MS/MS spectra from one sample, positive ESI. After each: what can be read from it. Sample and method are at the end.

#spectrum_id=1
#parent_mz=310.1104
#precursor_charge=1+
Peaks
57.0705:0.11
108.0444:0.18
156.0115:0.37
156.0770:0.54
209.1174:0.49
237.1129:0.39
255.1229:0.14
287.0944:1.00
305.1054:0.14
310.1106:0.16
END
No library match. No formula scored well. By mass alone: 108.0444 C6H6NO+, 57.0705 C4H9+. It comes off at 2.4 min.

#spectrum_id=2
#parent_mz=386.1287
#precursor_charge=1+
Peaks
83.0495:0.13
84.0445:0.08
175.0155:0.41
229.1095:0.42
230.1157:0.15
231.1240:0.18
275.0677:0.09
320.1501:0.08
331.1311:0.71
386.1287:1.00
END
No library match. No formula scored well. By mass alone: 84.0445 C4H6NO+, 83.0495 C5H7O+. It comes off at 2.4 min.

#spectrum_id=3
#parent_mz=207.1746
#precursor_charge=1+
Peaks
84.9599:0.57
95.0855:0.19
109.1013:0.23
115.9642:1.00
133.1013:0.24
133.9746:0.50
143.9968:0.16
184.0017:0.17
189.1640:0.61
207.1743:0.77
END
C14H23O+; most likely C14H22O as [M+H]+. No structure assigned. It comes off at 2.4 min.

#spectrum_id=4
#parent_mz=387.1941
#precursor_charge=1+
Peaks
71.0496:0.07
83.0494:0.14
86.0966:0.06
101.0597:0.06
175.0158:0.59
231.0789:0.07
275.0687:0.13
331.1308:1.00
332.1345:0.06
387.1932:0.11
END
Best ion formula, uncertain: C21H27N2O5+. It comes off at 2.4 min.

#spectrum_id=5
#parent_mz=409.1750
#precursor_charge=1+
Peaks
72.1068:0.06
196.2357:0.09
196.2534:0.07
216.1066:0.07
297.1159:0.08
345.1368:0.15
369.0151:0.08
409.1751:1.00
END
Best ion formula, uncertain: C21H26N2NaO5+. This ion alone may not settle the call. It comes off at 2.4 min.

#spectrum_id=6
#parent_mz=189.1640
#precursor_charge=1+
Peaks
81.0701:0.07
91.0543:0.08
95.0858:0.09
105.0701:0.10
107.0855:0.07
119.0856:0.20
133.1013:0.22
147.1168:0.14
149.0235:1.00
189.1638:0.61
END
Ion formula C14H21+; adduct and structure open. It comes off at 2.4 min.

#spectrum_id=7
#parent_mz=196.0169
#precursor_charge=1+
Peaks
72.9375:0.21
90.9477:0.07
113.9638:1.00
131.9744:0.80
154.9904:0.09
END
Likely inorganic or metal-containing ion. It comes off at 2.4 min.

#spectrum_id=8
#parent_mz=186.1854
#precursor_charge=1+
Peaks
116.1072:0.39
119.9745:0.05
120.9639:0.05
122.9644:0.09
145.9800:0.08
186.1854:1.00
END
C11H24NO+; most likely C11H23NO as [M+H]+. No structure assigned. It comes off at 2.5 min.
Peaks:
- m/z 116.1072 C6H14NO+ loss of C5H10
- m/z 186.1854 precursor

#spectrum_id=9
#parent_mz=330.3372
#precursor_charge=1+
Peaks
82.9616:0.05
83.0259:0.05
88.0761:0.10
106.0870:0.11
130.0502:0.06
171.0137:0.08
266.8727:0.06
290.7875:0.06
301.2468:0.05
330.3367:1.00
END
Ion formula C20H44NO2+; adduct and structure open. It comes off at 2.5 min.

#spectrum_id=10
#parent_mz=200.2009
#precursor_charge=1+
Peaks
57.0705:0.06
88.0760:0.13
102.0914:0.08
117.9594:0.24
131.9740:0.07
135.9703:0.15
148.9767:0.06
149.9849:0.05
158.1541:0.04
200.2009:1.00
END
Best ion formula, uncertain: C12H26NO+. The call may need more than this one scan. It comes off at 2.5 min.

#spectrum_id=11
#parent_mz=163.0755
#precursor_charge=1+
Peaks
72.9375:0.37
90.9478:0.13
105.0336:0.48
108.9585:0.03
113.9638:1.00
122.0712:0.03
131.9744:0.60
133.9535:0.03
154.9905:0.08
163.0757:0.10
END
Ion formula C10H11O2+; adduct and structure open. Some main peaks are unassigned, so the spectrum may be mixed. It comes off at 2.6 min.

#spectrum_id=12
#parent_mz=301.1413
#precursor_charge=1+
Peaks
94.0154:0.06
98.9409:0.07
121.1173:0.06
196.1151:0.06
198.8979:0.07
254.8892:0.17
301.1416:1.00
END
Ion formula C16H22NaO4+; adduct and structure open. This ion alone may not settle the call. It comes off at 2.6 min.

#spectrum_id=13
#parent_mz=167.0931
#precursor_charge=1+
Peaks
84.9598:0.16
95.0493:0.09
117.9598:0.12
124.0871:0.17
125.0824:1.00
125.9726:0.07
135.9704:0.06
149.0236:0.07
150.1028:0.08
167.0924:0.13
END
Best ion formula, uncertain: C7H11N4O+. It comes off at 2.6 min.
Chance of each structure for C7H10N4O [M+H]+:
- CC(=O)Nc1nc(C)nc(C)n1 (in silico): 9%
- CC(=O)Nc1nnc(C)c(C)n1 (in silico): 5%
- none of these: 86%
Peaks:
- m/z 124.0871 C6H10N3+ loss of HNCO
- m/z 125.0824 C5H9N4+ loss of C2H2O
- m/z 167.0924 precursor

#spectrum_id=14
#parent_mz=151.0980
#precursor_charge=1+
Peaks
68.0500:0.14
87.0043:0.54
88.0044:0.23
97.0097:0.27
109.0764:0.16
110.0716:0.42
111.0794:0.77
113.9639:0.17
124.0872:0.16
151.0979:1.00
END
Ion formula C7H11N4+; adduct and structure open. A better scan would help confirm this. It comes off at 2.7 min.
Peaks:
- m/z 68.0500 C4H6N+ loss of C3H5N3
- m/z 109.0764 C6H9N2+ loss of CH2N2
- m/z 110.0716 C5H8N3+ loss of C2H3N
- m/z 124.0872 C6H10N3+ loss of HCN
- m/z 151.0979 precursor

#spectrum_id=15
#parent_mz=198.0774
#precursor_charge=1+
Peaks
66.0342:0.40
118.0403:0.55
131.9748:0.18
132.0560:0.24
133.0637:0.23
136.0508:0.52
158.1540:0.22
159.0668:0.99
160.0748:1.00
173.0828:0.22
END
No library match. Candidate ion formulas, none certain: C10H8N5+ 0.68. Assuming C10H8N5+: fragment formulas: 159.0668 C8H7N4+, 132.0560 C7H6N3+, 118.0403 C6H4N3+, 66.0342 C4H4N+. It comes off at 2.7 min.

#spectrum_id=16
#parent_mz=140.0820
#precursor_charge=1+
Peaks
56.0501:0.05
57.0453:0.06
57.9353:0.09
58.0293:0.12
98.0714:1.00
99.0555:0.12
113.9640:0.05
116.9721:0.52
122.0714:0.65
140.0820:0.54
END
C6H10N3O+; most likely C6H9N3O as [M+H]+. No structure assigned. It comes off at 2.8 min.
Peaks:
- m/z 56.0501 C3H6N+ loss of C3H4N2O
- m/z 57.0453 C2H5N2+ loss of C4H5NO
- m/z 58.0293 C2H4NO+ loss of C4H6N2
- m/z 98.0714 C4H8N3+ loss of C2H2O
- m/z 99.0555 C4H7N2O+ loss of C2H3N
- m/z 122.0714 C6H8N3+ loss of H2O
- m/z 140.0820 precursor

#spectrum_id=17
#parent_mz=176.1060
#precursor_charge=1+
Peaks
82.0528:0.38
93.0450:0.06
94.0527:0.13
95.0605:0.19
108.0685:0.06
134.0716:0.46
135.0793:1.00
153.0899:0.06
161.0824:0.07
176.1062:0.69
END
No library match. No formula scored well. By mass alone: 161.0824 C8H9N4+, 134.0716 C7H8N3+. It comes off at 3.2 min.

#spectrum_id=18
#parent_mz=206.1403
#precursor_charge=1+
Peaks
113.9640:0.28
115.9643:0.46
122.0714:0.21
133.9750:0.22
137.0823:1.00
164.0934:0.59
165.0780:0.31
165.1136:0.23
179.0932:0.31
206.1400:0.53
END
Best ion formula, uncertain: C10H16N5+. It comes off at 3.3 min.
Peaks:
- m/z 122.0714 C6H8N3+ loss of C4H8N2
- m/z 137.0823 C6H9N4+ loss of C4H7N
- m/z 164.0934 C7H10N5+ loss of C3H6
- m/z 165.1136 C8H13N4+ loss of C2H3N
- m/z 206.1400 precursor

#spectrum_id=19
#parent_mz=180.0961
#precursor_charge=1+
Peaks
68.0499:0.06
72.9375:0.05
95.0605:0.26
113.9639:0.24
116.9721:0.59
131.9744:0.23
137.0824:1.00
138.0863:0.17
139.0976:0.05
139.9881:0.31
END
Best ion formula, uncertain: C8H11N4O+. What was isolated is the M+1 isotope of that ion. It comes off at 3.3 min.

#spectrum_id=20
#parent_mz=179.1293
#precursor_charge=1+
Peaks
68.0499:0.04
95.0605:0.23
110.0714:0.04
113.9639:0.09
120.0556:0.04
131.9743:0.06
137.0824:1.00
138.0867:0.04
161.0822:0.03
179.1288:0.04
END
C9H15N4+; most likely C9H14N4 as [M+H]+. No structure assigned. It comes off at 3.4 min.
Peaks:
- m/z 68.0499 C4H6N+ loss of C5H9N3
- m/z 95.0605 C5H7N2+ loss of C4H8N2
- m/z 137.0824 C6H9N4+ loss of C3H6
- m/z 179.1288 precursor

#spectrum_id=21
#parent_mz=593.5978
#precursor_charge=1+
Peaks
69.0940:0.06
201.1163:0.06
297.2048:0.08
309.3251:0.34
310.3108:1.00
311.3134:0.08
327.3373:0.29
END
Best ion formula, uncertain: C38H77N2O2+. The call may need more than this one scan. It comes off at 3.8 min.
Chance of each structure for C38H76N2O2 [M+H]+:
- CCCCCCCCCCCCCCCCCC(=O)NCCNC(=O)CCCCCCCCCCCCCCCCC: 45%
- N-(2-aminoethyl)-N-octadecanoyloctadecanamide, CCCCCCCCCCCCCCCCCC(=O)N(CCN)C(=O)CCCCCCCCCCCCCCCCC: 3%
- none of these: 52%
Peaks:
- m/z 310.3108 C20H40NO+
- m/z 327.3373 C20H43N2O+

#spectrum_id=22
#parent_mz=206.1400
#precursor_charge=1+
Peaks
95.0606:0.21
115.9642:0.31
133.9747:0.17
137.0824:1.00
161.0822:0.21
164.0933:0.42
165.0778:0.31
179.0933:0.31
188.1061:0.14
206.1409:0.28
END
Best ion formula, uncertain: C10H16N5+. It comes off at 4.0 min.
Peaks:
- m/z 95.0606 C5H7N2+ loss of C5H9N3
- m/z 137.0824 C6H9N4+ loss of C4H7N
- m/z 161.0822 C8H9N4+ loss of C2H7N
- m/z 164.0933 C7H10N5+ loss of C3H6
- m/z 188.1061 C10H12N4+•
- m/z 206.1409 precursor

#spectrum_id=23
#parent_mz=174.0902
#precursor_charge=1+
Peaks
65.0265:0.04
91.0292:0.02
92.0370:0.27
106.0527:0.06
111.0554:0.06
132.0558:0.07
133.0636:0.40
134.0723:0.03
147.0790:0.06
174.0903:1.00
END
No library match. No formula scored well. Losses from the precursor: HCN to 147.0790. By mass alone: 132.0558 C7H6N3+. It comes off at 4.2 min.

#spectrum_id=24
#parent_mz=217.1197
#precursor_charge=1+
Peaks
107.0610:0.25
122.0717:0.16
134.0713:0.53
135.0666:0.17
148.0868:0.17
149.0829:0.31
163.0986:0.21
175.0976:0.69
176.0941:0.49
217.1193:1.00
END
Best ion formula, uncertain: C10H13N6+. It comes off at 4.4 min.
Peaks:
- m/z 107.0610 C6H7N2+ loss of C4H6N4
- m/z 122.0717 C6H8N3+ loss of C4H5N3
- m/z 134.0713 C7H8N3+ loss of C3H5N3
- m/z 135.0666 C6H7N4+ loss of C4H6N2
- m/z 148.0868 C8H10N3+ loss of C2H3N3
- m/z 149.0829 C7H9N4+ loss of C3H4N2
- m/z 163.0986 C8H11N4+ loss of C2H2N2
- m/z 175.0976 C9H11N4+ loss of CH2N2
- m/z 176.0941 C8H10N5+ loss of C2H3N
- m/z 217.1193 precursor

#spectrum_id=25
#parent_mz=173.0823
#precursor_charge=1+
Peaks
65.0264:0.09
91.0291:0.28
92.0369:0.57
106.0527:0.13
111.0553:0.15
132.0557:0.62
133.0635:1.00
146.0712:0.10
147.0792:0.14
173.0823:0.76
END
Best ion formula, uncertain: C9H9N4+. The call may need more than this one scan. It comes off at 4.5 min.
Peaks:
- m/z 91.0291 C5H3N2+ loss of C4H6N2
- m/z 92.0369 C5H4N2+•
- m/z 106.0527 C6H6N2+•
- m/z 132.0557 C7H6N3+ loss of C2H3N
- m/z 133.0635 C7H7N3+•
- m/z 146.0712 C8H8N3+ loss of HCN
- m/z 147.0792 C8H9N3+•
- m/z 173.0823 precursor

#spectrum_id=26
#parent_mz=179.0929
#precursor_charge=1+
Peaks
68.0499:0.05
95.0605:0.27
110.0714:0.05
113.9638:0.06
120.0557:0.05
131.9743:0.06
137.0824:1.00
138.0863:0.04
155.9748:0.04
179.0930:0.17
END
Best ion formula, uncertain: C8H11N4O+. It comes off at 4.6 min.
Peaks:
- m/z 68.0499 C4H6N+ loss of C4H5N3O
- m/z 95.0605 C5H7N2+ loss of C3H4N2O
- m/z 110.0714 C5H8N3+ loss of C3H3NO
- m/z 120.0557 C6H6N3+ loss of C2H5NO
- m/z 137.0824 C6H9N4+ loss of C2H2O
- m/z 179.0930 precursor

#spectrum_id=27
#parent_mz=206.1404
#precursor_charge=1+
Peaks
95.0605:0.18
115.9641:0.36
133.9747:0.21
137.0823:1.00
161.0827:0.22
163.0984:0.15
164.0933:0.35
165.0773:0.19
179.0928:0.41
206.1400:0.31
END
Best ion formula, uncertain: C10H16N5+. It comes off at 4.6 min.
Peaks:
- m/z 95.0605 C5H7N2+ loss of C5H9N3
- m/z 137.0823 C6H9N4+ loss of C4H7N
- m/z 161.0827 C8H9N4+ loss of C2H7N
- m/z 163.0984 C8H11N4+ loss of C2H5N
- m/z 164.0933 C7H10N5+ loss of C3H6
- m/z 206.1400 precursor

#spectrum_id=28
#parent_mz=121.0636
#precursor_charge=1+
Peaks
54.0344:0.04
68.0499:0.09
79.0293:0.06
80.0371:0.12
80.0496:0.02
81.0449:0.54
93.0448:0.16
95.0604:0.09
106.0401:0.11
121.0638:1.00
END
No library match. No formula scored well. By mass alone: 106.0401 C5H4N3+, 93.0448 C5H5N2+, 81.0449 C4H5N2+, 79.0293 C4H3N2+, 54.0344 C3H4N+. It comes off at 4.8 min.

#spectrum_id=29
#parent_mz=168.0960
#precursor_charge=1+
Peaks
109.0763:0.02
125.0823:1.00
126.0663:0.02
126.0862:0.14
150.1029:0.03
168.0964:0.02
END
C7H11N4O+; most likely C7H10N4O as [M+H]+. No structure assigned. What was isolated is the M+1 isotope of that ion. It comes off at 4.8 min.

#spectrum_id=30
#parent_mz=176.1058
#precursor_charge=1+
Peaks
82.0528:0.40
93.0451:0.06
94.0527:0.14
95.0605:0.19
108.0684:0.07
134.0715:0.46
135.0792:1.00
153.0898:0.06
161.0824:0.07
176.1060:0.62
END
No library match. No formula scored well. By mass alone: 161.0824 C8H9N4+, 134.0715 C7H8N3+. It comes off at 5.3 min.

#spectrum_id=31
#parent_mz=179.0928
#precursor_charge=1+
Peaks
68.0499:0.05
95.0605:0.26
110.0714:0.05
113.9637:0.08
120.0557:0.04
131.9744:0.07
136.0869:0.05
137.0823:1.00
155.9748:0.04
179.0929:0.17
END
Best ion formula, uncertain: C8H11N4O+. It comes off at 5.3 min.
Peaks:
- m/z 68.0499 C4H6N+ loss of C4H5N3O
- m/z 95.0605 C5H7N2+ loss of C3H4N2O
- m/z 110.0714 C5H8N3+ loss of C3H3NO
- m/z 120.0557 C6H6N3+ loss of C2H5NO
- m/z 136.0869 C7H10N3+ loss of HNCO
- m/z 137.0823 C6H9N4+ loss of C2H2O
- m/z 179.0929 precursor

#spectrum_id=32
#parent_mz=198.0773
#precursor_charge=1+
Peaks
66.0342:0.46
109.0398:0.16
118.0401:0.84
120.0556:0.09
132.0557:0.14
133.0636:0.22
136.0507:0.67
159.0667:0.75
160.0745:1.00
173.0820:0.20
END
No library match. Candidate ion formulas, none certain: C10H8N5+ 0.39. Losses from the precursor: C5H8O4 to 66.0342. By mass alone: 120.0556 C6H6N3+, 118.0401 C6H4N3+, 66.0342 C4H4N+. It comes off at 5.4 min.

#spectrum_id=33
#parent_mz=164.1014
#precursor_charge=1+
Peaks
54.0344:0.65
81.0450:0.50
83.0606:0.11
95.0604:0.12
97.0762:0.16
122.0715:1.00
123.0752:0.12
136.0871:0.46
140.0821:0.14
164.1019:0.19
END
C8H11N4+; most likely C8H10N4 as [M+H]+. No structure assigned. What was isolated is the M+1 isotope of that ion. It comes off at 5.5 min.

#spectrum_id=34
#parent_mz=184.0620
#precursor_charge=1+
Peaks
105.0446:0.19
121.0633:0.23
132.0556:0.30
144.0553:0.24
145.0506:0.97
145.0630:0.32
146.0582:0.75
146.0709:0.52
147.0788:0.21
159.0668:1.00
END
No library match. No formula scored well. By mass alone: 105.0446 C6H5N2+. It comes off at 5.7 min.

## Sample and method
Organism listed for the study: Bacteria
Instrument: Q Exactive
Sample metadata: strain: JB232
Data set: Cheese culture extracts 20190516
Tags: cheese, bacteria, siderophore
